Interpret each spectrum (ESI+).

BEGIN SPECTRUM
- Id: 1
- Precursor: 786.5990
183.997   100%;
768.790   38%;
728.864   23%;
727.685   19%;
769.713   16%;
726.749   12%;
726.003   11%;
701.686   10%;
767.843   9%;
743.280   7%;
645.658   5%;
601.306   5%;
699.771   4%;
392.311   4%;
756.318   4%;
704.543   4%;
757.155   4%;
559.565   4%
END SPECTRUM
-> Tentative composition C44H85NO8P+. Some main peaks are unassigned, so the spectrum may be mixed. RT 81.8 min.

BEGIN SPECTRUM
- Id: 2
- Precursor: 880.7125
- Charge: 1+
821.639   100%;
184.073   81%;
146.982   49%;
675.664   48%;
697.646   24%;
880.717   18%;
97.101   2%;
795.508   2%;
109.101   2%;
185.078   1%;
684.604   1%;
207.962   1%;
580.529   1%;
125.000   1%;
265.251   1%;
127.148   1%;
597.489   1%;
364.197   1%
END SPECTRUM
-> Likely the lipid PC O-42:1 (C50H100NO7P, [M+Na]+). RT 76.9 min.
Peak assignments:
880.717 = precursor
821.639 = C47H91NaO7P+ loss of C3H9N
697.646 = C45H86NaO3+ loss of C5H14NO4P
146.982 = C2H5NaO4P+

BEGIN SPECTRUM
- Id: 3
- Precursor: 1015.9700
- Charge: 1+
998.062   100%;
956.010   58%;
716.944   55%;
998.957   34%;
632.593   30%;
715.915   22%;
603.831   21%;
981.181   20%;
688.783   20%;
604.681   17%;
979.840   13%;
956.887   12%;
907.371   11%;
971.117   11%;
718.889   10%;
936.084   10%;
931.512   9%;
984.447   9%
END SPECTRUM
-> Tentative composition C65H127N2O5+. Another ion of the same compound would help confirm this. RT 74.8 min.

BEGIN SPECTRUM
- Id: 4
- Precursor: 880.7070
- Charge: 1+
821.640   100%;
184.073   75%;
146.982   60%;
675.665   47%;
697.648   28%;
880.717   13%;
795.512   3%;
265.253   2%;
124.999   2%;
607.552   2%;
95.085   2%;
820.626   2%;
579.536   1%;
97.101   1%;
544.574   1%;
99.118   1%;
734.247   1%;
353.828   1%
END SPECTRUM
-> Likely the lipid PC O-42:1 (C50H100NO7P, [M+Na]+). RT 78.0 min.
Peak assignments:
880.717 = precursor
821.640 = C47H91NaO7P+ loss of C3H9N
146.982 = C2H5NaO4P+

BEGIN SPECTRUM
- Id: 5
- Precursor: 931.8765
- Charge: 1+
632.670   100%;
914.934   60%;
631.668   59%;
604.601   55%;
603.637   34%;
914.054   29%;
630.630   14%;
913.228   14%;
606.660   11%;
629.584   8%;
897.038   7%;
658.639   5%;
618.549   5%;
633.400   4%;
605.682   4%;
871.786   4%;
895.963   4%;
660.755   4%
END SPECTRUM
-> Tentatively the lipid Cer 59:4;O4 (C59H111NO5, [M+NH4]+). RT 73.2 min.

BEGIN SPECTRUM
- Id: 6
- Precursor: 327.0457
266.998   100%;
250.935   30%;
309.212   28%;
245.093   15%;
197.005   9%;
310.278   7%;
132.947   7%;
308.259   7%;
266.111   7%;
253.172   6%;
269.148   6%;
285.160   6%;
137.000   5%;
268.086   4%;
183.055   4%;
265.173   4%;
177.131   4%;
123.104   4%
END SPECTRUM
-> Tentative composition C13H15N2O4S2+. Some main peaks are unassigned, so the spectrum may be mixed. RT 89.1 min.

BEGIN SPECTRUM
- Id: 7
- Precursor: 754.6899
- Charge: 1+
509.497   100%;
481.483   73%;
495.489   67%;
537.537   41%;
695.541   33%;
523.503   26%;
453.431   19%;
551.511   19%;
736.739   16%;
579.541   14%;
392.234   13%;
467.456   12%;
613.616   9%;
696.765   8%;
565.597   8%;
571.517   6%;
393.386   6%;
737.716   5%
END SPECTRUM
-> Tentative composition C46H92NO6+. RT 69.3 min.

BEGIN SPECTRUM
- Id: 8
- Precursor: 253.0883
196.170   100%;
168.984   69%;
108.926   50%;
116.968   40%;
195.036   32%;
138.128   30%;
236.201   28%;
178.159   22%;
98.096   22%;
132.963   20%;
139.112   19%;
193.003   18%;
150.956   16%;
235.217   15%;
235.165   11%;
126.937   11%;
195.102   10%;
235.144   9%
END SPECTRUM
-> By mass alone: 139.112 C9H15O+. Formula: undetermined. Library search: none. RT 69.0 min.

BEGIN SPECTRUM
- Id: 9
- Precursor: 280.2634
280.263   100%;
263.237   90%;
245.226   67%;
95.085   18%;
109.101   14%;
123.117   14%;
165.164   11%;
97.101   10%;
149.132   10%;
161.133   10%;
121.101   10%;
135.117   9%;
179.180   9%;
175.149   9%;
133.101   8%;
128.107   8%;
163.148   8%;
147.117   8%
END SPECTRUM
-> Tentative composition C18H34NO+. RT 77.9 min.
Peak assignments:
280.263 = precursor
263.237 = C18H31O+ loss of NH3
245.226 = C18H29+ loss of H2O + NH3
179.180 = C13H23+ loss of C5H11NO
165.164 = C12H21+ loss of C6H13NO
163.148 = C12H19+ loss of C6H15NO
149.132 = C11H17+ loss of C7H17NO
147.117 = C11H15+ loss of C7H19NO
135.117 = C10H15+ loss of C8H19NO
133.101 = C10H13+ loss of C8H21NO
128.107 = C7H14NO+ loss of C11H20
123.117 = C9H15+ loss of C9H19NO
121.101 = C9H13+ loss of C9H21NO
109.101 = C8H13+ loss of C10H21NO
97.101 = C7H13+ loss of C11H21NO
95.085 = C7H11+ loss of C11H23NO

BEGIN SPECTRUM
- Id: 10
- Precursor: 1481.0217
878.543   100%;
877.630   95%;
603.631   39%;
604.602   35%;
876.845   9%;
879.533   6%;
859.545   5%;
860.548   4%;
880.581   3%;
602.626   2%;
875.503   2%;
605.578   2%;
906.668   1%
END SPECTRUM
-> Tentative composition C81H150NaO17P2+. What was isolated is the M+1 isotope of that ion. RT 67.4 min.

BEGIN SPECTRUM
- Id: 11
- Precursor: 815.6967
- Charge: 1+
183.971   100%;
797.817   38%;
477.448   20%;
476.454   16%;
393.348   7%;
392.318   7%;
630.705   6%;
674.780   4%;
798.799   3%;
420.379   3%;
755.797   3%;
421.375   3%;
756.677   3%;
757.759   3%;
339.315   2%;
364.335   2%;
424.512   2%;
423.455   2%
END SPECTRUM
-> Tentative composition C47H96N2O6P+. Some main peaks are unassigned, so the spectrum may be mixed. RT 68.1 min.

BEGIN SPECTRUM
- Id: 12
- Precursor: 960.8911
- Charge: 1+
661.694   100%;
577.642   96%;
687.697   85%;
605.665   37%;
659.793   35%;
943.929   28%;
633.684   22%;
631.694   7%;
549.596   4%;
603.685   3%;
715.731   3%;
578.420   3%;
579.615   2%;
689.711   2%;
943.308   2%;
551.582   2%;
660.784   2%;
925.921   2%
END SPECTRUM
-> Tentative composition C61H118NO6+. RT 73.1 min.

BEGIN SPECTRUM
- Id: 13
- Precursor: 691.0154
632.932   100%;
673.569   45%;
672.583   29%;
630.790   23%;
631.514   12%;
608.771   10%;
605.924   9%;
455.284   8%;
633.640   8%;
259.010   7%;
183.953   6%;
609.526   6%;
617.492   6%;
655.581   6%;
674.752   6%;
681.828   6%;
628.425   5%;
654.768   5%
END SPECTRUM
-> Reads as inorganic or metal-containing ion. A better scan would help confirm this. RT 86.9 min.

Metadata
Organism or sample type: Homo sapiens
Instrument: LTQ Orbitrap Velos
This injection: material: Calu-3 2B4 cells; treatment: mock infection; time: 24 hours; method: lipidomics, positive mode
Study: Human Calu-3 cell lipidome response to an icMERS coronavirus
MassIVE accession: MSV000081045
